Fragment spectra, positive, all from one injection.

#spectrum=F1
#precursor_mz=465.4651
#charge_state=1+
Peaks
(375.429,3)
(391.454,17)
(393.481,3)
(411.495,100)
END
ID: Best ion formula, uncertain: C31H61O2+. This ion alone may not settle the call. Much of the strong signal is not assigned to this ion. It comes off at 3768 s.

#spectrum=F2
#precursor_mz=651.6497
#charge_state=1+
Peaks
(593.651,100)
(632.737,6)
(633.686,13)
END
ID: Likely inorganic or metal-containing ion. It comes off at 3769 s.

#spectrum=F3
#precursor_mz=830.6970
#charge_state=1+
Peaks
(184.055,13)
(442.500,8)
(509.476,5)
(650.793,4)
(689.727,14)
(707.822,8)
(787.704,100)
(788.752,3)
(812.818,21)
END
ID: Composition C48H97NO7P+; not identified further. This scan alone may not settle the call. Much of the strong signal is not assigned to this ion. It comes off at 3772 s.

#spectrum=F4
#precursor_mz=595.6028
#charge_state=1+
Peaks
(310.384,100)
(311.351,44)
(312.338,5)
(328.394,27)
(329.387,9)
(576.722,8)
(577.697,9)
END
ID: Best ion formula, uncertain: C38H77N2O2+. What was isolated is the M+2 isotope of that ion. It comes off at 3773 s.

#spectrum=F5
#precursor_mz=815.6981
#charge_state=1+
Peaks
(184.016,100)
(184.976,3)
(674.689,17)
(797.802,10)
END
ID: Likely the lipid SM 42:1;O2 (C47H95N2O6P, [M+H]+). It comes off at 3781 s.
Annotated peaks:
- m/z 184.016 C7H7NO3P+

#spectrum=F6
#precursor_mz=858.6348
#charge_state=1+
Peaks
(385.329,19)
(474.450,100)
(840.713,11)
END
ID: Composition C51H89NO7P+; not identified further. Likely class: Glycerophospholipids. This scan alone may not settle the call. It comes off at 3781 s.
Annotated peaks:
- m/z 474.450 C28H60NO4+

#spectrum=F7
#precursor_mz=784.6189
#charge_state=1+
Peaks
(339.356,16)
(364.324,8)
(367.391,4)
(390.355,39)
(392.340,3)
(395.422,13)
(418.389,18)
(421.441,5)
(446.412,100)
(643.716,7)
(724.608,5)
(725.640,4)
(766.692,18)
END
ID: Best ion formula, uncertain: C45H87NO7P+. It comes off at 3785 s.
Annotated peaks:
- m/z 418.389 C24H52NO4+
- m/z 421.441 C29H57O+

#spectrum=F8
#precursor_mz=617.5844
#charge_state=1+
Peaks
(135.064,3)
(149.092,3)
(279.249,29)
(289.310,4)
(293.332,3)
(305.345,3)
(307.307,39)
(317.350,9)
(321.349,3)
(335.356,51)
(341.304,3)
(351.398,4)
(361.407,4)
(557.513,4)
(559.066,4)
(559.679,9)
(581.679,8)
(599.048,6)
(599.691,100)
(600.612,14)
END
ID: Best ion formula, uncertain: C41H77O3+. This scan alone may not settle the call. Much of the strong signal is not assigned to this ion. It comes off at 3794 s.

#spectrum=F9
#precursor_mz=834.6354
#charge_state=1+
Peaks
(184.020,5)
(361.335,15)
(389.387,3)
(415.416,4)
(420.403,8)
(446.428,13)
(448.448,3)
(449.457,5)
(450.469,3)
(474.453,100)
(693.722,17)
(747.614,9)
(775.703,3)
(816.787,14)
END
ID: A weak lead: PE 44:4, C49H90NO8P, [M+H-H2O]+. It comes off at 3797 s.
Annotated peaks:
- m/z 361.335 C24H43NO+•
- m/z 474.453 C28H60NO4+

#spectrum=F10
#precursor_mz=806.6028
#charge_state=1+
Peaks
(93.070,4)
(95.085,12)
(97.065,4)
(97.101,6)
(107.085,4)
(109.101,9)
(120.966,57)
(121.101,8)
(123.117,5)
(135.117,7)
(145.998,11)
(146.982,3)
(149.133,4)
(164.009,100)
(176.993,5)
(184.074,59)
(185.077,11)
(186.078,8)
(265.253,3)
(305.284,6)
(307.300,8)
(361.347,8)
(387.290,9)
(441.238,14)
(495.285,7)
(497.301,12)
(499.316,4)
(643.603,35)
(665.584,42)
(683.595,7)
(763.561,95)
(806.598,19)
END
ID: Best ion formula, uncertain: C45H86NNaO7P+. Likely class: Glycerophospholipids. It comes off at 3797 s.
Annotated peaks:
- m/z 93.070 C7H9+
- m/z 95.085 C7H11+
- m/z 97.065 C6H9O+
- m/z 97.101 C7H13+
- m/z 107.085 C8H11+
- m/z 109.101 C8H13+
- m/z 121.101 C9H13+
- m/z 123.117 C9H15+
- m/z 135.117 C10H15+
- m/z 145.998 C2H6NNaO3P+
- m/z 149.133 C11H17+
- m/z 164.009 C2H8NNaO4P+
- m/z 176.993 C3H7NaO5P+
- m/z 305.284 C21H37O+
- m/z 307.300 C21H39O+
- m/z 361.347 C25H45O+
- m/z 387.290 C25H39O3+
- m/z 441.238 C21H39NaO6P+
- m/z 495.285 C25H45NaO6P+
- m/z 665.584 C43H78NaO3+
- m/z 683.595 C43H80NaO4+
- m/z 763.561 C43H81NaO7P+ (C2H5N lost)
- m/z 806.598 C45H86NNaO7P+ precursor

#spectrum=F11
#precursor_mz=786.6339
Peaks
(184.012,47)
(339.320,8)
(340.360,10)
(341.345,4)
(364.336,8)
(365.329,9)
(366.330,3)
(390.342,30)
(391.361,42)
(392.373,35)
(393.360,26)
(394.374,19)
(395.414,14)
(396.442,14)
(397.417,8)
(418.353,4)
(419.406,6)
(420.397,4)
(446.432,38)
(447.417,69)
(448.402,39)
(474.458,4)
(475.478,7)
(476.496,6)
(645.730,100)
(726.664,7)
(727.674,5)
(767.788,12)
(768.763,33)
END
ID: Composition C45H89NO7P+; not identified further. This scan alone may not settle the call. It comes off at 3800 s.

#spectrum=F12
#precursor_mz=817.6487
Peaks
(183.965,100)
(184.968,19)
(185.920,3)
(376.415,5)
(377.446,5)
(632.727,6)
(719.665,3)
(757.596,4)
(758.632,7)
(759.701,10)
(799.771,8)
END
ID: Best ion formula, uncertain: C48H90NaO8+. This ion alone may not settle the call. It comes off at 3801 s.

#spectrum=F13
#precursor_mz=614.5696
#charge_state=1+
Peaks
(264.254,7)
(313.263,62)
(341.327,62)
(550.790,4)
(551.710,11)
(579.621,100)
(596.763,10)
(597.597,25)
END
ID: Composition C37H76NO5+; not identified further. It comes off at 3803 s.

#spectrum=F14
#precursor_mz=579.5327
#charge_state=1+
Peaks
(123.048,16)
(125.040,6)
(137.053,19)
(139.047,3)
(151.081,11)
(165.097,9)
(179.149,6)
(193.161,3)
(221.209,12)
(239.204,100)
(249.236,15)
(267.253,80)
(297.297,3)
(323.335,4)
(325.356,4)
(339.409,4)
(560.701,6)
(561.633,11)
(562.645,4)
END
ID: Composition C37H71O4+; not identified further. This scan alone may not settle the call. It comes off at 3807 s.

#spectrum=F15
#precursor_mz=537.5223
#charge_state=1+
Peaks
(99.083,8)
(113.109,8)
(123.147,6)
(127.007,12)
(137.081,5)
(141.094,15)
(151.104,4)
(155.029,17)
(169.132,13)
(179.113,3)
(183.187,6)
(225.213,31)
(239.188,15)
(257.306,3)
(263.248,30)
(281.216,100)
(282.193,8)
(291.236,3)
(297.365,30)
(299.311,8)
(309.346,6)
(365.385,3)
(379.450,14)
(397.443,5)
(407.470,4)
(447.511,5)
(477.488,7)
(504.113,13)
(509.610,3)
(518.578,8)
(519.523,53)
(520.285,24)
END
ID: Best ion formula, uncertain: C35H69O3+. This ion alone may not settle the call. Much of the strong signal is not assigned to this ion. It comes off at 3810 s.

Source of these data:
Species: Homo sapiens
MS platform: LTQ Orbitrap Velos
Time: 12 hours
Material: Calu-3 2B4 cells
Method: lipidomics, positive mode
Treatment: icMERS-CoV infection
Study: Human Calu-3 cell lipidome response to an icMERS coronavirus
